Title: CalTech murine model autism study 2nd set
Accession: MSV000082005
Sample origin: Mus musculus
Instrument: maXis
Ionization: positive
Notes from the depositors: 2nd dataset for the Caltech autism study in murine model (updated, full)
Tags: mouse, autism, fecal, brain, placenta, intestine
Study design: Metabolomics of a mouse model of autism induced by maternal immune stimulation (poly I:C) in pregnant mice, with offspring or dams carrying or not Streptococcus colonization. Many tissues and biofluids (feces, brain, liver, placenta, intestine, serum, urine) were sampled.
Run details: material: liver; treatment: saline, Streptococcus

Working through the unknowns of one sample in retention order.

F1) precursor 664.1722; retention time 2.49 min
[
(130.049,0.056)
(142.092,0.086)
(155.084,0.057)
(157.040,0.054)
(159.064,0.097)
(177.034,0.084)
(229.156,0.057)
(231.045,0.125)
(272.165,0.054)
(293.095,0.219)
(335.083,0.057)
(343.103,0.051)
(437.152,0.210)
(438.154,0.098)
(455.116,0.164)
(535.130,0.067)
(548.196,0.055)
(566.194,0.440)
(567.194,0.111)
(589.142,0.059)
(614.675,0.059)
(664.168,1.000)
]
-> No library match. Formula: undetermined. Precursor loses C2H5NO2 to 589.142, H3PO4 to 566.194, C5H7NO3 to 535.130.

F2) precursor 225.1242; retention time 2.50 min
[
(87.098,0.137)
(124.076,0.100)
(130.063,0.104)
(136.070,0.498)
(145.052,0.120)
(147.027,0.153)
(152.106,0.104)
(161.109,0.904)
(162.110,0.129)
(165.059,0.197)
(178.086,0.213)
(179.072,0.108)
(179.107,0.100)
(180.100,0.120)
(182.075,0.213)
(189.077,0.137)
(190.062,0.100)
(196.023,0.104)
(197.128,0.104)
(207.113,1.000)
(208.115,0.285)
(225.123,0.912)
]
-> Assigned ions: 207.113 C11H15N2O2+, 179.072 C10H11O3+, 178.086 C10H12NO2+, 161.109 C10H13N2+. Ion C11H17N2O3+, likely [M+H]+ of C11H16N2O3; structure open.

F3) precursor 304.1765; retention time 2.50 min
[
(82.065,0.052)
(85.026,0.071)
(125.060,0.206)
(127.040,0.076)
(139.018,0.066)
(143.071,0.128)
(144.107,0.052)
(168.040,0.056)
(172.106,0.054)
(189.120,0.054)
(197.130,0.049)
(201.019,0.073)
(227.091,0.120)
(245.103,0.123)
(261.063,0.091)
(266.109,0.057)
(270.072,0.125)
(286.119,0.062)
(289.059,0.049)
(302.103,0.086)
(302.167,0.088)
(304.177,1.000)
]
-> The ion is C14H26NO6+. This scan alone may not settle the call.

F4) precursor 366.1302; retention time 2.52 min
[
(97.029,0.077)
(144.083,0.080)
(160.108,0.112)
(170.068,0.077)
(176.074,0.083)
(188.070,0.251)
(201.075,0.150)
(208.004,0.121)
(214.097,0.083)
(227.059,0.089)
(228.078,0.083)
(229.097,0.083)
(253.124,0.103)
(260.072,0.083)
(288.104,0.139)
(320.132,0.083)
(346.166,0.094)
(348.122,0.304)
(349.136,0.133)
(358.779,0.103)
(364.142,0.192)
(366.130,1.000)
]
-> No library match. Formula: undetermined. Precursor loses H2O to 348.122. By mass alone: 160.108 C6H14N3O2+, 97.029 C5H5O2+.

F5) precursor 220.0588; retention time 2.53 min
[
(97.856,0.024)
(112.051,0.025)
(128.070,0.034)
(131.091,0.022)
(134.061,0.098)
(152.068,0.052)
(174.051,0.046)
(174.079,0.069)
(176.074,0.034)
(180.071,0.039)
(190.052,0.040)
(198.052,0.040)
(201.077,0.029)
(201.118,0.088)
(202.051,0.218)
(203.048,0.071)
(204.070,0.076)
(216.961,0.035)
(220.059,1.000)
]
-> The ion is C9H11NNaO4+. Another ion of the same compound would help confirm this.

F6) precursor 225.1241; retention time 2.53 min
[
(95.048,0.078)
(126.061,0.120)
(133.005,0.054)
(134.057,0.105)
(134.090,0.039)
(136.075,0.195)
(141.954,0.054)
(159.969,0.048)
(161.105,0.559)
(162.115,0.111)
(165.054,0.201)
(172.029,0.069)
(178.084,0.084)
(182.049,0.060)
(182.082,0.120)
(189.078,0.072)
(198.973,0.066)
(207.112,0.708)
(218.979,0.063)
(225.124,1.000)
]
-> Main product ions: 207.112 C11H15N2O2+, 165.054 C9H9O3+. Ion C11H17N2O3+, likely [M+H]+ of C11H16N2O3; structure open.
Chance of each structure for C11H16N2O3 [M+H]+: Nifenalol, CC(C)NCC(O)c1ccc([N+](=O)[O-])cc1 (17%); not listed (83%)

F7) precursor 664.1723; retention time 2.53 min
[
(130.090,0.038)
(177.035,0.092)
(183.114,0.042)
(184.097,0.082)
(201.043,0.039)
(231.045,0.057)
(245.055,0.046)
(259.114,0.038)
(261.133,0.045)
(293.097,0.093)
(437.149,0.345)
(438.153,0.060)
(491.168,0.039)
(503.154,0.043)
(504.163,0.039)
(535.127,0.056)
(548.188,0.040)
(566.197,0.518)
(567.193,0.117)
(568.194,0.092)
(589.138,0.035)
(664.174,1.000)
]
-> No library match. Formula: undetermined. Precursor loses H3PO4 to 566.197, C5H7NO3 to 535.127.

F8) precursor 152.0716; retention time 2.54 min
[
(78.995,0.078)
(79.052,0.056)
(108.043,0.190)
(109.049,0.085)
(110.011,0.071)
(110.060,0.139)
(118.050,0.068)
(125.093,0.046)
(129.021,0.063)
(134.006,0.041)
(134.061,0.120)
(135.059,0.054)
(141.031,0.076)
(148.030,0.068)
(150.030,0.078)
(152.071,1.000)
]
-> Ion C8H10NO2+, likely [M+H]+ of C8H9NO2; structure open.

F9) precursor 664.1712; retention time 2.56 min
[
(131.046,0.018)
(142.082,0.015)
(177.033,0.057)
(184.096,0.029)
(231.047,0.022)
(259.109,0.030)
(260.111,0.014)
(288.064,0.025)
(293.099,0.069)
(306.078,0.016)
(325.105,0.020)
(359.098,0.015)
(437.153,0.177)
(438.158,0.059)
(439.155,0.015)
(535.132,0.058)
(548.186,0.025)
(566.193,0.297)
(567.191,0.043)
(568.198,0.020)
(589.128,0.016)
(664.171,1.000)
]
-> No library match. Formula: undetermined. Precursor loses H3PO4 to 566.193, C5H7NO3 to 535.132.

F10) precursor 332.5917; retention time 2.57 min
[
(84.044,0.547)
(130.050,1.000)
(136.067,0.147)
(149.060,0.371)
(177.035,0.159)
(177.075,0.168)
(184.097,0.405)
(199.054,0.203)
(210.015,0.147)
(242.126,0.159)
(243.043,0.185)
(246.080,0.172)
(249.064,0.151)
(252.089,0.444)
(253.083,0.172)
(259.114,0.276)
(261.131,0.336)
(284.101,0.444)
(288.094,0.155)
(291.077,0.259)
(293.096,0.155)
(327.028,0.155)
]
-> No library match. Formula: undetermined. By mass alone: 130.050 C5H8NO3+.

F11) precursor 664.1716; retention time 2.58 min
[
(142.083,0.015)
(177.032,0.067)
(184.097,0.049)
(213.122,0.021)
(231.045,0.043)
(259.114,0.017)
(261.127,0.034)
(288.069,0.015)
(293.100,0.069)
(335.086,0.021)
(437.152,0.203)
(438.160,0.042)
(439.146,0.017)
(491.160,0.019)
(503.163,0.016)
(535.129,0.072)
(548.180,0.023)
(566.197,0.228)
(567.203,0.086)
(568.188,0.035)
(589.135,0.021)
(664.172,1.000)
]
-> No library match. Formula: undetermined. Precursor loses H3PO4 to 566.197, C5H7NO3 to 535.129.

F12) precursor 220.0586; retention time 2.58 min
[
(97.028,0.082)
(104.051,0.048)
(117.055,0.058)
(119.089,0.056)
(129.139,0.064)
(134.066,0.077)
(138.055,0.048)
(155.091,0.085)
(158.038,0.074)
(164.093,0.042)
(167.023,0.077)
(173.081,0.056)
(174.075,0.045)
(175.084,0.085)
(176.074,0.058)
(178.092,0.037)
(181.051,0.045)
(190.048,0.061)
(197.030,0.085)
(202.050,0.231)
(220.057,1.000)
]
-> Best ion formula, uncertain: C9H11NNaO4+. This scan alone may not settle the call.

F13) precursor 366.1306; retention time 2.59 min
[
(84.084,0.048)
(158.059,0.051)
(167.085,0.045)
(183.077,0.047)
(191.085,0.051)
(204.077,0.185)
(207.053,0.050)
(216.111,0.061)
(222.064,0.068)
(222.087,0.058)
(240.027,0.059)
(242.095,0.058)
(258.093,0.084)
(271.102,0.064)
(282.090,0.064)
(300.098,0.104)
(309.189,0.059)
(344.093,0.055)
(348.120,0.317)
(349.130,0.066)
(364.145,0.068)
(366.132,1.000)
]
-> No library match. Formula candidates: C19H21NNaO5+ (score 0.33, explains 82%). Precursor loses H2O to 348.120, C6H10O5 to 204.077.

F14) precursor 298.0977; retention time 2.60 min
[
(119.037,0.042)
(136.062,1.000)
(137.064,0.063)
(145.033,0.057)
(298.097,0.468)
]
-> Likely 5'-methylthioadenosine, CSCC1OC(n2cnc3c(N)ncnc32)C(O)C1O (C11H15N5O3S, [M+H]+). Likely class: 5'-deoxyribonucleosides.
Chance of each structure for C11H15N5O3S [M+H]+: 5'-methylthioadenosine, CSCC1OC(n2cnc3c(N)ncnc32)C(O)C1O (82%); not listed (18%)

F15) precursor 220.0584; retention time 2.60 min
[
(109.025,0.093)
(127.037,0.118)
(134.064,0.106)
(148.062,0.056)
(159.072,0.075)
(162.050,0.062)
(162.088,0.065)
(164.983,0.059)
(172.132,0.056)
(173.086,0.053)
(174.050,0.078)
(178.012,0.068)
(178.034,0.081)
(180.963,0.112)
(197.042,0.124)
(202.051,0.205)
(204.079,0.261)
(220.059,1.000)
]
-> Best ion formula, uncertain: C9H11NNaO4+. This scan alone may not settle the call.

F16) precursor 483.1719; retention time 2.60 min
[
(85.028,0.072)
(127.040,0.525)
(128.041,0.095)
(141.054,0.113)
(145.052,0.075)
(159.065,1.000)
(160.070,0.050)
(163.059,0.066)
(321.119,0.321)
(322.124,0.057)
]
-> Assigned ions: 321.119 C13H21O9+, 159.065 C7H11O4+, 141.054 C7H9O3+, 127.040 C6H7O3+, 85.028 C4H5O2+. Ion C19H31O14+, likely [M+H]+ of C19H30O14; structure open.

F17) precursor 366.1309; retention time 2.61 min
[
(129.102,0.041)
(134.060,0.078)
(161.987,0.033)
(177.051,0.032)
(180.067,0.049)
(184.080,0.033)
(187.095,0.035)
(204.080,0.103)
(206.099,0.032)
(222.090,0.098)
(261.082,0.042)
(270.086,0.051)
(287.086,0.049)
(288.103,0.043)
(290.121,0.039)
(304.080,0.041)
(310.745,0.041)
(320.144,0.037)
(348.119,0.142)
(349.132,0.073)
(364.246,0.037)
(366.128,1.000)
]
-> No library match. Formula candidates: C17H21FN3O3S+ (score 0.18, explains 81%). Precursor loses C6H10O5 to 204.080.

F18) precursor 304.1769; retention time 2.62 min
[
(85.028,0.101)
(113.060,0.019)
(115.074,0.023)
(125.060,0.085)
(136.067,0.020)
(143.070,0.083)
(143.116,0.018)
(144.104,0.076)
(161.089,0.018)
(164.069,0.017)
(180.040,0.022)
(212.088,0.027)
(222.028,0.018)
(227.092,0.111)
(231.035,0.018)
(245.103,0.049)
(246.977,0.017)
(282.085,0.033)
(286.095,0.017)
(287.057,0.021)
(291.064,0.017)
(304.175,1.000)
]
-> Ion C14H26NO6+, likely [M+H]+ of C14H25NO6; structure open.

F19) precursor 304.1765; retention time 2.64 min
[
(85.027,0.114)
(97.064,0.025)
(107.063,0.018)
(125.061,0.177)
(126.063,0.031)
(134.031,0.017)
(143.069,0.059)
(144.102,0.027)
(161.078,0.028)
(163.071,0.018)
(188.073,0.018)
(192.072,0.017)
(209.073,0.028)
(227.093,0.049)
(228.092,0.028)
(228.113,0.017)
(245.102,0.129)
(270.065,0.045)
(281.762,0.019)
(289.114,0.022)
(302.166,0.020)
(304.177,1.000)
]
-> Assigned ions: 245.102 C11H17O6+, 125.061 C7H9O2+. Ion C14H26NO6+, likely [M+H]+ of C14H25NO6; structure open. Likely class: Fatty Acyls.

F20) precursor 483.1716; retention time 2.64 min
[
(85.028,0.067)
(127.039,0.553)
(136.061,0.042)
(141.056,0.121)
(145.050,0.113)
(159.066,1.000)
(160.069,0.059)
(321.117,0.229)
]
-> Peaks explained: 159.066 C7H11O4+, 127.039 C6H7O3+. Ion C19H31O14+, likely [M+H]+ of C19H30O14; structure open.

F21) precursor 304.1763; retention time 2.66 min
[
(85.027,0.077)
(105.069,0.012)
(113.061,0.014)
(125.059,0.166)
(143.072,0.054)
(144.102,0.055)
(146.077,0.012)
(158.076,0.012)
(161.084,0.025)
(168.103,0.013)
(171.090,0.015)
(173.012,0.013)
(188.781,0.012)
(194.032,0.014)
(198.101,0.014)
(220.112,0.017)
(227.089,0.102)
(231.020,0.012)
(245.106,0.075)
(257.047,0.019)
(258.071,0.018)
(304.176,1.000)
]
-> Fragment formulas: 168.103 C9H14NO2+, 144.102 C7H14NO2+, 125.059 C7H9O2+, 113.061 C6H9O2+, 105.069 C8H9+. Ion C14H26NO6+, likely [M+H]+ of C14H25NO6; structure open.

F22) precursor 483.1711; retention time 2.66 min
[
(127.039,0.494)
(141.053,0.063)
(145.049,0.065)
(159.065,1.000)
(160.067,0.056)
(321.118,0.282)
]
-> Assigned ions: 321.118 C13H21O9+, 159.065 C7H11O4+, 127.039 C6H7O3+. Ion C19H31O14+, likely [M+H]+ of C19H30O14; structure open.
